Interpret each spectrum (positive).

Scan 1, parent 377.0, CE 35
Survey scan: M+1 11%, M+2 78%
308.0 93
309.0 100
Likely inorganic or metal-containing ion. This scan alone may not settle the call. Confidence 0.78. Elutes at 14.9 min.

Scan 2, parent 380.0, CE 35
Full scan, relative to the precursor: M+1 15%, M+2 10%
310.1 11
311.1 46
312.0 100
Likely inorganic or metal-containing ion. This scan alone may not settle the call. Confidence 0.78. Elutes at 14.9 min.

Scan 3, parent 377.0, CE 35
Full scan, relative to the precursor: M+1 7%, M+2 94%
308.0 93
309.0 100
Likely inorganic or metal-containing ion. This scan alone may not settle the call. Confidence 0.78. Elutes at 14.9 min.

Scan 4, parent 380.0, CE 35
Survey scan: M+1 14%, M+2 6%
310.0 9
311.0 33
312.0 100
Likely inorganic or metal-containing ion. This scan alone may not settle the call. Confidence 0.78. Elutes at 14.9 min.

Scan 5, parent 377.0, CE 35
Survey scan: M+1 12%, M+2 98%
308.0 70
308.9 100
Likely inorganic or metal-containing ion. This scan alone may not settle the call. Confidence 0.78. Elutes at 14.9 min.

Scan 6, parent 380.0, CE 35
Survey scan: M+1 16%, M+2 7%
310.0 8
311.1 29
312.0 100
Likely inorganic or metal-containing ion. Confidence 0.80. Elutes at 15.0 min.

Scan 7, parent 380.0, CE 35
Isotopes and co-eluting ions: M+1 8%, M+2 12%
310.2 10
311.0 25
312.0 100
Likely inorganic or metal-containing ion. This scan alone may not settle the call. Confidence 0.78. Elutes at 15.0 min.

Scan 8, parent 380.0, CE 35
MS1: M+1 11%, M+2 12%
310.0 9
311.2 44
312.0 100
Likely inorganic or metal-containing ion. This scan alone may not settle the call. Confidence 0.78. Elutes at 15.0 min.

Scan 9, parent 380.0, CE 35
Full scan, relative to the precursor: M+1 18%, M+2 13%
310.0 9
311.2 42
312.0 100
Likely inorganic or metal-containing ion. This scan alone may not settle the call. Confidence 0.78. Elutes at 15.1 min.

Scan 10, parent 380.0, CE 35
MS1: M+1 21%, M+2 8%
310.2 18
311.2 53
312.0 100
Likely inorganic or metal-containing ion. This scan alone may not settle the call. Confidence 0.78. Elutes at 15.1 min.

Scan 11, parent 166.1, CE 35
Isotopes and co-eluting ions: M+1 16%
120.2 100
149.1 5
Best ion formula, uncertain: C9H12NO2+. This scan alone may not settle the call. Elutes at 15.1 min.

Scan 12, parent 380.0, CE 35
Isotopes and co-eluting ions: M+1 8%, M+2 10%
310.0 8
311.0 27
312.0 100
Likely inorganic or metal-containing ion. This scan alone may not settle the call. Confidence 0.78. Elutes at 15.1 min.

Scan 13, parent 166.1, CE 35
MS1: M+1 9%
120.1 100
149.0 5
Best ion formula, uncertain: C9H12NO2+. This scan alone may not settle the call. Elutes at 15.2 min.

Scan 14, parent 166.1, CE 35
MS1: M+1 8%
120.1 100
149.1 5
Best ion formula, uncertain: C9H12NO2+. Elutes at 15.2 min.

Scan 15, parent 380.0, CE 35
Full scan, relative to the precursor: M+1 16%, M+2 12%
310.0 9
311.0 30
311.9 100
Likely inorganic or metal-containing ion. This scan alone may not settle the call. Confidence 0.78. Elutes at 15.2 min.

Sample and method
Species named by the depositors: Spinacia oleracea
Mass spectrometer: LTQ-FT (Thermo Fisher Scientific)
Run details: tissue: leaf; treatment: UV cut film; organism: Spinacia oleracea; cultivar: Nihon
